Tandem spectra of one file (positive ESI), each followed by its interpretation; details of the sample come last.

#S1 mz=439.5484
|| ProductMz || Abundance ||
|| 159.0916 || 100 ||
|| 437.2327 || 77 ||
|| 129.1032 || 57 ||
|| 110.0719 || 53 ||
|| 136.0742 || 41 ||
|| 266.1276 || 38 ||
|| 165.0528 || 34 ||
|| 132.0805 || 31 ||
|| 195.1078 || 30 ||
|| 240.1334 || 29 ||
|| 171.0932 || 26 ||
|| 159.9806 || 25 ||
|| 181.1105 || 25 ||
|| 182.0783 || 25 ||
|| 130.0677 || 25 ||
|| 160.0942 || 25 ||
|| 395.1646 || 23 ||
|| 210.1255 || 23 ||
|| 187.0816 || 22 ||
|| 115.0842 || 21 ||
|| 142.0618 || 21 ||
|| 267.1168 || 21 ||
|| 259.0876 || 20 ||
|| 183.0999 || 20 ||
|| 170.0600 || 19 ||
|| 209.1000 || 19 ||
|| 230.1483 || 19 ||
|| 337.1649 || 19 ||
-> Fragments with one fitting formula: 132.0805 C9H10N+, 129.1032 C6H13N2O+. Retention 3.3 min.

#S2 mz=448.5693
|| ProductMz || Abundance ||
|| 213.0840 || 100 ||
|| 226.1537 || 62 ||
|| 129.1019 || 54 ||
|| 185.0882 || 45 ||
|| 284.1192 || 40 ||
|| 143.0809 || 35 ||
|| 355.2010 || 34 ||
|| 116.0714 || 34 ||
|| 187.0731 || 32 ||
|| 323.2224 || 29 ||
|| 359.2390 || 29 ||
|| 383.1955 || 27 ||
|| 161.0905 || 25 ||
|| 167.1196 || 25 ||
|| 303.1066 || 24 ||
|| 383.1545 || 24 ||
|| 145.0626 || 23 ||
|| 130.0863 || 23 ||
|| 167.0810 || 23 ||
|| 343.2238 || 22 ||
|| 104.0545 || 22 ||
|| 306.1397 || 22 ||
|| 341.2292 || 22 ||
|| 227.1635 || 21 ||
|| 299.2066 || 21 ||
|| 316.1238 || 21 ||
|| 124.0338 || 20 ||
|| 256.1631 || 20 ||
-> Fragments with one fitting formula: 161.0905 C6H13N2O3+, 116.0714 C5H10NO2+. Retention 2.9 min.

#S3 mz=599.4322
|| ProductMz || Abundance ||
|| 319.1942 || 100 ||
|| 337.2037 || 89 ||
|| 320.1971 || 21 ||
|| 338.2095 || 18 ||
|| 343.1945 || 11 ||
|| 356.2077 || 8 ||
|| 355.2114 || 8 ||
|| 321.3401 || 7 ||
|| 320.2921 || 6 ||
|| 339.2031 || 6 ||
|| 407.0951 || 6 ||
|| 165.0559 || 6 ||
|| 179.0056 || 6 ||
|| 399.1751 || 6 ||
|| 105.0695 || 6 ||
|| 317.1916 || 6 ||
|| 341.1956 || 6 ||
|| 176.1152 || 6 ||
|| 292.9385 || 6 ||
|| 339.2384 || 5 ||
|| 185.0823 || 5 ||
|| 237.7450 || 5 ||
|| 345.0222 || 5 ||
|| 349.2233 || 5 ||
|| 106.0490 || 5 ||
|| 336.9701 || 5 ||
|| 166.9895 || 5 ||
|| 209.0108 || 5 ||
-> Fragments with one fitting formula: 106.0490 C3H8NO3+, 105.0695 C8H9+. Retention 10.9 min.

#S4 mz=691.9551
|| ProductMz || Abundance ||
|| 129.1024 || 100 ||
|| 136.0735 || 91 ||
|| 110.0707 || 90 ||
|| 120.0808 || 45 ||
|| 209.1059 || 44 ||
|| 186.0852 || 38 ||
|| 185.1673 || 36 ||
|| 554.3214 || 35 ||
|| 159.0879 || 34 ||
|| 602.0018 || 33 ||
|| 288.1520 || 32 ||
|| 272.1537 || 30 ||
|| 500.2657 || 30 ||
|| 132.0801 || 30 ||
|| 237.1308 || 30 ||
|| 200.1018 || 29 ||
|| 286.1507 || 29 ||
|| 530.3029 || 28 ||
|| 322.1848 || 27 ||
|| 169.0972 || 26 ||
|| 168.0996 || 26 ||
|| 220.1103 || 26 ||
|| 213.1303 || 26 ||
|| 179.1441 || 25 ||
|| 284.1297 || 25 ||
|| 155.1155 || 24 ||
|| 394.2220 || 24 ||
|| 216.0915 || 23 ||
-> Fragments with one fitting formula: 132.0801 C9H10N+, 120.0808 C8H10N+. Possible markers: 120.0808 (phenylalanine immonium). Retention 6.9 min.

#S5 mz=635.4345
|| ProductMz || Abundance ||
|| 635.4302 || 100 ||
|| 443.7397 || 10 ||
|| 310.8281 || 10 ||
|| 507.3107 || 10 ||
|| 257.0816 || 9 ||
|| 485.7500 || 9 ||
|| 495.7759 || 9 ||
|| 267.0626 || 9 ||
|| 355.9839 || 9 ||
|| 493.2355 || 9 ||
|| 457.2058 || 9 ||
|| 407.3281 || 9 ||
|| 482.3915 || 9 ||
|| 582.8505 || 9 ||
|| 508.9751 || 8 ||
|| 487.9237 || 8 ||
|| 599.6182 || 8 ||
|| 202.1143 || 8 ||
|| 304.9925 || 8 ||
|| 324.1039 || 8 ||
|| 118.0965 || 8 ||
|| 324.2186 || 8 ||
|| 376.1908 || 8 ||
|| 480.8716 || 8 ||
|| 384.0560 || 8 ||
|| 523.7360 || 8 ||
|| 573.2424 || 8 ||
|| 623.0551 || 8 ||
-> Ion formula probably C31H64NaO11+. This ion alone may not settle the call. Retention 9.0 min.

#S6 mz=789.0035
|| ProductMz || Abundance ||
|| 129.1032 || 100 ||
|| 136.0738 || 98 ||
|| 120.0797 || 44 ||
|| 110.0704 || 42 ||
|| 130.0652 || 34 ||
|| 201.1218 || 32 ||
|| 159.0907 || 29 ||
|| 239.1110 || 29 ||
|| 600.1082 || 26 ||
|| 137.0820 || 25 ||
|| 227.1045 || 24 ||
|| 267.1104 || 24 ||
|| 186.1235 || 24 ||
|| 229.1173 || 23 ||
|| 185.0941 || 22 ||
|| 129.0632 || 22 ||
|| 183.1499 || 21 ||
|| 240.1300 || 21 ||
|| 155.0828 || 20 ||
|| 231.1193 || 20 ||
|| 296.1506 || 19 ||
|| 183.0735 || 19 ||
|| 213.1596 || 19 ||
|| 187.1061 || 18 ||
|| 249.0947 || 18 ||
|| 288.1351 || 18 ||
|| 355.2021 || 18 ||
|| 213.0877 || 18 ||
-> Fragments with one fitting formula: 130.0652 C9H8N+, 129.1032 C6H13N2O+. Possible markers: 130.0652 (indole methylene). Retention 6.5 min.

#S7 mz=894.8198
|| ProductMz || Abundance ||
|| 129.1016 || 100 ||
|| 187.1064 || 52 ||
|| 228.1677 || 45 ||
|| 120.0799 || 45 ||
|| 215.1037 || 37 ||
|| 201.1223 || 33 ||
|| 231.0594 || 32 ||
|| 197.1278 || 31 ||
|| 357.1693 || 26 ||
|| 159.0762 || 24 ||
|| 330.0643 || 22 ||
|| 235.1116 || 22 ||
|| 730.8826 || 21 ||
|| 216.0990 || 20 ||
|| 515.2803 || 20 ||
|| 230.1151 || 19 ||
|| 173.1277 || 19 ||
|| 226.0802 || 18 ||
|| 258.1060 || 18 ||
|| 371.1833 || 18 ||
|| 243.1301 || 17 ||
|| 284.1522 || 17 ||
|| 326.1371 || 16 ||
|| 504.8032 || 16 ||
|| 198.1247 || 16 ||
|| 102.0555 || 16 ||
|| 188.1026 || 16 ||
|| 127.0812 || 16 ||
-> Fragments with one fitting formula: 102.0555 C4H8NO2+. Retention 6.6 min.

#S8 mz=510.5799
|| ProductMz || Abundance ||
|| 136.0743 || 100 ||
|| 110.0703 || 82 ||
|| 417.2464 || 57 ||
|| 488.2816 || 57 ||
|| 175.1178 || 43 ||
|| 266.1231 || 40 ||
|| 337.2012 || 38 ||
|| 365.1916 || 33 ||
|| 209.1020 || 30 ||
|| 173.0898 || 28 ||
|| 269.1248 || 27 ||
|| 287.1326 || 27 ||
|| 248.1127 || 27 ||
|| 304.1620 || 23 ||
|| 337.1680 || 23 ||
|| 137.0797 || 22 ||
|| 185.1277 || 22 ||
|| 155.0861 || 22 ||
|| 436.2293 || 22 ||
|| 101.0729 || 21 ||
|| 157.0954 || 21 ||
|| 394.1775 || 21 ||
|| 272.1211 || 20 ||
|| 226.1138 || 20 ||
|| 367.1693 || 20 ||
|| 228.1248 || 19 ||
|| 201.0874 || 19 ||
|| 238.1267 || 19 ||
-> Fragments with one fitting formula: 155.0861 C12H11+. Retention 3.2 min.

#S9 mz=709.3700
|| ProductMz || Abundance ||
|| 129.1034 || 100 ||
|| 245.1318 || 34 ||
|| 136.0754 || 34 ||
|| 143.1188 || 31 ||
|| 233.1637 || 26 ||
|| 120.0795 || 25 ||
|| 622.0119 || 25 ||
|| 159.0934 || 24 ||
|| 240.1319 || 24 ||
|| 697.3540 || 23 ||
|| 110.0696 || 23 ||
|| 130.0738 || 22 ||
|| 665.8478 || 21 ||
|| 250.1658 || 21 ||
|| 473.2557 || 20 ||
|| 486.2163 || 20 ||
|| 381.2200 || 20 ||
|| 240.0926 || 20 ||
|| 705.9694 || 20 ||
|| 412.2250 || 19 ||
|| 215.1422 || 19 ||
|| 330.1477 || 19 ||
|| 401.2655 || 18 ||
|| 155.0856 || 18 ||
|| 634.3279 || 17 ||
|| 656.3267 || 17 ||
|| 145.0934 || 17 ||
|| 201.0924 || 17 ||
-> Fragments with one fitting formula: 155.0856 C12H11+, 143.1188 C7H15N2O+. Retention 5.4 min.

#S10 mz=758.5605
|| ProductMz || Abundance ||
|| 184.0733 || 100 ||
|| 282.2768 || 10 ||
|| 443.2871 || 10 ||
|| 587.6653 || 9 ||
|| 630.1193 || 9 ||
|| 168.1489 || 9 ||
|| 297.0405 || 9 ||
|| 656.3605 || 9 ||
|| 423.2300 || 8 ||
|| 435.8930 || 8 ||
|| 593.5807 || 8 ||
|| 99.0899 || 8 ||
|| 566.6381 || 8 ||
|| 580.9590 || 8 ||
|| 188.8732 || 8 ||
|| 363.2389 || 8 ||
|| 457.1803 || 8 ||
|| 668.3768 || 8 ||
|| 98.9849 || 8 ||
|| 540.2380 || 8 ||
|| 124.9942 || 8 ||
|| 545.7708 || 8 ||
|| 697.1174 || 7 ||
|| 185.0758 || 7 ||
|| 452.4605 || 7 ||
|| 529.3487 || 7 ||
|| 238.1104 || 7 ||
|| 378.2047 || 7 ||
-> Likely the lipid PC 34:2 (C42H80NO8P, [M+H]+). A better scan would help confirm this. Retention 11.3 min.
Fragment ions: m/z 98.9849 H4O4P+; m/z 184.0733 C5H15NO4P+; m/z 282.2768 C18H36NO+

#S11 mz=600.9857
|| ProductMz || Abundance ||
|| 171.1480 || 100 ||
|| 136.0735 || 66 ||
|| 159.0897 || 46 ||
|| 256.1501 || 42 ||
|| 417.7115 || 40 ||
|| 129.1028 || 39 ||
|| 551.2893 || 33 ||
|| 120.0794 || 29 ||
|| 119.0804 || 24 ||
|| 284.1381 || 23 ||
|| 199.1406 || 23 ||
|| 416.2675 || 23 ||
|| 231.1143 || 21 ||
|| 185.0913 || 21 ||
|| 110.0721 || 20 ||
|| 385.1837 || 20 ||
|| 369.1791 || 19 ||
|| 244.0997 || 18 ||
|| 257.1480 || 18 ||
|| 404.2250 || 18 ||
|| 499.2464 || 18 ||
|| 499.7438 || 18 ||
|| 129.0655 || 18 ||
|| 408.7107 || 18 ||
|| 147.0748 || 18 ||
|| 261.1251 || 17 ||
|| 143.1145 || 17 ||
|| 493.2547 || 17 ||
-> Fragments with one fitting formula: 147.0748 C5H11N2O3+, 129.1028 C6H13N2O+, 119.0804 C4H11N2O2+. Retention 4.7 min.

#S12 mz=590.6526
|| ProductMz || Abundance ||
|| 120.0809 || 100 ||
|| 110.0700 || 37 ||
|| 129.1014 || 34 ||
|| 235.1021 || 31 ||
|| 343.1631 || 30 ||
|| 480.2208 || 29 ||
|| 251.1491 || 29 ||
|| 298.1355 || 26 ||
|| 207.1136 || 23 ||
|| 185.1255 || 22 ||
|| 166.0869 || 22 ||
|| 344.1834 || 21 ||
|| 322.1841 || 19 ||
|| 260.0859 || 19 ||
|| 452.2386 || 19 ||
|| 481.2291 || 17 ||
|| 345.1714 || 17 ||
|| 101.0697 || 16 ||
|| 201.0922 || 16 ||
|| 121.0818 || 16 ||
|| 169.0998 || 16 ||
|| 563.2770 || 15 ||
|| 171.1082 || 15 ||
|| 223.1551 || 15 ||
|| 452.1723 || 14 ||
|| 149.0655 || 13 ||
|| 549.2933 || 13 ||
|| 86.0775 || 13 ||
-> Fragments with one fitting formula: 120.0809 C8H10N+, 101.0697 C4H9N2O+. Possible markers: 120.0809 (phenylalanine immonium). Retention 5.0 min.

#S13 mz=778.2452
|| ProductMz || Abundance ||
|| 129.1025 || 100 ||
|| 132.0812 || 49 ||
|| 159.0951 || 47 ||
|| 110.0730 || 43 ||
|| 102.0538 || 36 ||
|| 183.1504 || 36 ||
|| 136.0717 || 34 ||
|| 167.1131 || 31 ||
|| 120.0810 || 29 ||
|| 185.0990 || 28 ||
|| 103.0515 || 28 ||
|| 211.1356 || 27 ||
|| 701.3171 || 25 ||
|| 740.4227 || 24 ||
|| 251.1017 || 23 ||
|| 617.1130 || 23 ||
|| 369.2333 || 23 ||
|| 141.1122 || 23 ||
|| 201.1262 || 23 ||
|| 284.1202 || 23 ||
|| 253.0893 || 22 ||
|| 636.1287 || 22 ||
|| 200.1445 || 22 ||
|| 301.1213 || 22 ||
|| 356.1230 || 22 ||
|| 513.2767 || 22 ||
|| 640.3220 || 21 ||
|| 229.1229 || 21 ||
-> Fragments with one fitting formula: 132.0812 C9H10N+, 120.0810 C8H10N+, 102.0538 C4H8NO2+. Possible markers: 120.0810 (phenylalanine immonium). Retention 7.5 min.

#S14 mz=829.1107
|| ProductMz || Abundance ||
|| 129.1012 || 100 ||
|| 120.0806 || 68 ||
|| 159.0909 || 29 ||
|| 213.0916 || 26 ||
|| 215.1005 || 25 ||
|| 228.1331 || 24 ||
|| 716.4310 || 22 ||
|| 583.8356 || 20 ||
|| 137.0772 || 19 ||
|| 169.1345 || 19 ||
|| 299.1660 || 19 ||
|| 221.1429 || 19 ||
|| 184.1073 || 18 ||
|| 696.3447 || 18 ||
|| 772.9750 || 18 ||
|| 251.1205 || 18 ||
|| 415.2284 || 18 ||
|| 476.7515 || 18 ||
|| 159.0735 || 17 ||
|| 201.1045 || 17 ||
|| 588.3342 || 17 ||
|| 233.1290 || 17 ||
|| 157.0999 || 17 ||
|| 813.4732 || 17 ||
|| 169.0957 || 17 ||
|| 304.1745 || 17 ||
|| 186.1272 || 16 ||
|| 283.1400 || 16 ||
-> Fragments with one fitting formula: 169.1345 C9H17N2O+, 120.0806 C8H10N+. Possible markers: 120.0806 (phenylalanine immonium). Retention 6.8 min.

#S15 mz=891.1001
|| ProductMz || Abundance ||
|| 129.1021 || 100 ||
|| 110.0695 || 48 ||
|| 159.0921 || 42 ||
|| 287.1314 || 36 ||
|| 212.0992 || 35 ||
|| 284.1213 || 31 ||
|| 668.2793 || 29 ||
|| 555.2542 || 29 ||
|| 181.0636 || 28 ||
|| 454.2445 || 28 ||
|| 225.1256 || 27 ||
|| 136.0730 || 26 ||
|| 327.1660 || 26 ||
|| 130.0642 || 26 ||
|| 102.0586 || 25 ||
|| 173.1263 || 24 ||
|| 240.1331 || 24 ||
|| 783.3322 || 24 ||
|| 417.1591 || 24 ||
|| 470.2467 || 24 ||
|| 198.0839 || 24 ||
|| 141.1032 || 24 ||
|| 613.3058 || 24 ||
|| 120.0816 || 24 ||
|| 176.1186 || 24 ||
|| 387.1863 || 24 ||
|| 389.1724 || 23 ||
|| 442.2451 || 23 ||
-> Fragments with one fitting formula: 141.1032 C7H13N2O+, 120.0816 C8H10N+. Possible markers: 120.0816 (phenylalanine immonium). Retention 7.2 min.

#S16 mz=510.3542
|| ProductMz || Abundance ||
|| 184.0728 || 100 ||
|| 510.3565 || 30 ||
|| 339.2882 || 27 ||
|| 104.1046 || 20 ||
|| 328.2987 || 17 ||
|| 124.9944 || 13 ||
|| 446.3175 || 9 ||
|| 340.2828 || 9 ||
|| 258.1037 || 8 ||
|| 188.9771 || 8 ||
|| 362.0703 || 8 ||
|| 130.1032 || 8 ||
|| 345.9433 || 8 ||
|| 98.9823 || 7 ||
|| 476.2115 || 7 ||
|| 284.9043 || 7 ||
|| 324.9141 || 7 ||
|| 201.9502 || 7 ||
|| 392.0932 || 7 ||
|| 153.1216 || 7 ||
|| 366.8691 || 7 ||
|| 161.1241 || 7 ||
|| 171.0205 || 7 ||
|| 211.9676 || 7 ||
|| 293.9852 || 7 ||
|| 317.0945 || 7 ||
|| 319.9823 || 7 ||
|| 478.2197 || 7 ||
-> Ion formula probably C25H53NO7P+. Class: Glycerophospholipids. Retention 8.9 min.
Fragment ions: m/z 171.0205 C7H8O3P+; m/z 184.0728 C5H15NO4P+; m/z 328.2987 C23H38N+; m/z 339.2882 C21H39O3+; m/z 340.2828 C20H38NO3+; m/z 510.3565 C25H53NO7P+ (precursor)

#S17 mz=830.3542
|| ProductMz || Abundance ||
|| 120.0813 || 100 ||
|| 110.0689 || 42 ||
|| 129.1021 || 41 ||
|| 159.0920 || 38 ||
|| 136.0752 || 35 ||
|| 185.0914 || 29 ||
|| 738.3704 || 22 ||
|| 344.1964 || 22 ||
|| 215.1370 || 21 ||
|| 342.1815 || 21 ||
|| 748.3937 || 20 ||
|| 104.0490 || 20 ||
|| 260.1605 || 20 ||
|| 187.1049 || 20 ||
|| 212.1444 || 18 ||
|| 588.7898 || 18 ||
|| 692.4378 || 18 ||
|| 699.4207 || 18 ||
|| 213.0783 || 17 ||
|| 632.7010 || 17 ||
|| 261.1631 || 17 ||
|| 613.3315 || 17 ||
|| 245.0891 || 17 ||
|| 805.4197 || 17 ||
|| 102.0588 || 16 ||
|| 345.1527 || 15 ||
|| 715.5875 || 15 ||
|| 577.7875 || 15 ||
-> Fragments with one fitting formula: 120.0813 C8H10N+, 104.0490 C7H6N+. Possible markers: 120.0813 (phenylalanine immonium). Retention 7.6 min.

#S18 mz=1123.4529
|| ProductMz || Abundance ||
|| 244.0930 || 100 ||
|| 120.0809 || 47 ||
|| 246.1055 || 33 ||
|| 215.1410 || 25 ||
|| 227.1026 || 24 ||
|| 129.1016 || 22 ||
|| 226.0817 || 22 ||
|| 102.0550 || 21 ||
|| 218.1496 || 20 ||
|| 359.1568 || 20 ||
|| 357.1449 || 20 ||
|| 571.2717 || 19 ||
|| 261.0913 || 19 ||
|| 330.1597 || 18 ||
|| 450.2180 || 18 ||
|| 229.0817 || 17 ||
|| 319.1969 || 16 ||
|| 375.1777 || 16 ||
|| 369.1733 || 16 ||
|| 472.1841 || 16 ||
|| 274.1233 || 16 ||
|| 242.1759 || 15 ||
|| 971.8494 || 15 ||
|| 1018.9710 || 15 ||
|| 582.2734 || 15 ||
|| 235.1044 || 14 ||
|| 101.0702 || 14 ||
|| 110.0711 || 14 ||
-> Fragments with one fitting formula: 120.0809 C8H10N+, 102.0550 C4H8NO2+, 101.0702 C4H9N2O+. Possible markers: 120.0809 (phenylalanine immonium). Retention 7.1 min.

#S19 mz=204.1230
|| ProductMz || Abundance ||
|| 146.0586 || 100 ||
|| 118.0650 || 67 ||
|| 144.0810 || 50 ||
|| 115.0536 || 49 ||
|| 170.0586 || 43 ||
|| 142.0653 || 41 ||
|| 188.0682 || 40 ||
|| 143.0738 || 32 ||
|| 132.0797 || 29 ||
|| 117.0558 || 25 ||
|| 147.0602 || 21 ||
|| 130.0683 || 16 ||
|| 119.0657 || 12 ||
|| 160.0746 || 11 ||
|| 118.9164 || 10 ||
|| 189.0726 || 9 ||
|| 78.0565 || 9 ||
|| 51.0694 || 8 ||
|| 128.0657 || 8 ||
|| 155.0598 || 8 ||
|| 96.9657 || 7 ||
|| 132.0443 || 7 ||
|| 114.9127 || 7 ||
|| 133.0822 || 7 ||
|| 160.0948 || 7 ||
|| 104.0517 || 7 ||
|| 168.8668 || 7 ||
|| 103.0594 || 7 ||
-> Ion formula probably C9H18NO4+. The call may need more than this one scan. Retention 0.9 min.

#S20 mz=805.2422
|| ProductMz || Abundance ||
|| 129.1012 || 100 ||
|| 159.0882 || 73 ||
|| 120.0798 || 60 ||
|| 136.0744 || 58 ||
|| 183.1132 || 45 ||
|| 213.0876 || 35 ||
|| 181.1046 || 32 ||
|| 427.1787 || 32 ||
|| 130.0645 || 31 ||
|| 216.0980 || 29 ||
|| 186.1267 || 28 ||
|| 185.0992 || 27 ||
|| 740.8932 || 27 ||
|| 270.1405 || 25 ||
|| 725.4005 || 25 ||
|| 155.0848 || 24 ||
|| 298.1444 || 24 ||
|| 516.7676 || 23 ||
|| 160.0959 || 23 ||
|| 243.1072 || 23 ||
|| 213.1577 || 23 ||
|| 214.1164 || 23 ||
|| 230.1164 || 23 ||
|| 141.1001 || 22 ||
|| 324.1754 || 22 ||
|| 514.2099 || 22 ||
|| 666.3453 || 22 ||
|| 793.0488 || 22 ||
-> Fragments with one fitting formula: 155.0848 C12H11+, 130.0645 C9H8N+. Possible markers: 130.0645 (indole methylene). Retention 7.2 min.

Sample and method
Species: Homo sapiens
Mass spectrometer: maXis
Material: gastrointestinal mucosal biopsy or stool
Method: aqueous extract, maXis
Study: Human dataset
Keywords: Human, Gastrointestinal tract
